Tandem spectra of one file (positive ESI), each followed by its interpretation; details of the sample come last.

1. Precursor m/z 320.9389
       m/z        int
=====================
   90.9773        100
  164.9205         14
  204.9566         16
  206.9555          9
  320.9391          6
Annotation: Reads as inorganic or metal-containing ion. RT 0.6 min.

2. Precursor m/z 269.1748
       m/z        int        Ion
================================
   93.0704         41    C7H9+
   95.0862         42   C7H11+
  107.0861         50   C8H11+
  121.1015         50   C9H13+
  131.0859         35  C10H11+
  135.0810         51  C9H11O+
  145.1015         39
  149.0963         40 C10H13O+
  159.1173         38  C12H15+
  177.0549         70
  177.0909         42
  191.1067         38 C12H15O2+ (C3H10O2 lost)
  191.1439         36 C13H19O+ (C2H6O3 lost)
  195.1021         67 C11H15O3+ (C4H10O lost)
  209.1177         38 C12H17O3+ (C3H8O lost)
  209.1530        100
  233.1536         39 C15H21O2+ (2 H2O lost)
  251.1643         59 C15H23O3+ (H2O lost)
Annotation: Likely formula C15H24O4 ([M+H]+, ion C15H25O4+). RT 8.3 min.

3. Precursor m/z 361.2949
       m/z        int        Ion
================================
   81.0705         61    C6H9+
   93.0704         52    C7H9+
   95.0860         70   C7H11+
   97.0653         99   C6H9O+
  105.0702         49    C8H9+
  107.0859         66   C8H11+
  109.1016         54   C8H13+
  119.0856         42   C9H11+
  121.1015        100   C9H13+
  133.0650         73   C9H9O+
  133.1013         74
  135.1167         55  C10H15+
  153.0911         79 C9H13O2+
  159.1171         48  C12H15+
  205.0864         48
  237.2213         77
  285.1490         77
  343.1904         54
Annotation: Ion formula probably C20H41O5+. RT 9.7 min.

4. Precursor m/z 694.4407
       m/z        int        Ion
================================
   85.1018         17   C6H13+
   87.0446          9  C4H7O2+
   89.0603        100  C4H9O2+
   97.1018          4   C7H13+
  115.0757          4 C6H11O2+
  117.0915         19 C6H13O2+
  133.0861         58
  175.1335          5 C9H19O3+
  177.1122         18 C8H17O4+
  271.2631         12 C17H35O2+
  315.2898          8 C19H39O3+
  415.2540          5 C18H39O10+
  597.4575         27 C31H65O10+ (H3NO3S lost)
  614.4841         22
Annotation: Tentatively CCCCCCCCCCCCCOCCOCCOCCOCCOCCOCCOCCOCCOCCOS(=O)(=O)O or a related isomer (C31H64O13S, [M+NH4]+). RT 12.0 min.
Ranked candidates for C31H64O13S [M+NH4]+: CCCCCCCCCCCCCOCCOCCOCCOCCOCCOCCOCCOCCOCCOS(=O)(=O)O: 0.35; none of these: 0.65

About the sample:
Source given for the study: environmental samples
Acquired on: Q Exactive
Study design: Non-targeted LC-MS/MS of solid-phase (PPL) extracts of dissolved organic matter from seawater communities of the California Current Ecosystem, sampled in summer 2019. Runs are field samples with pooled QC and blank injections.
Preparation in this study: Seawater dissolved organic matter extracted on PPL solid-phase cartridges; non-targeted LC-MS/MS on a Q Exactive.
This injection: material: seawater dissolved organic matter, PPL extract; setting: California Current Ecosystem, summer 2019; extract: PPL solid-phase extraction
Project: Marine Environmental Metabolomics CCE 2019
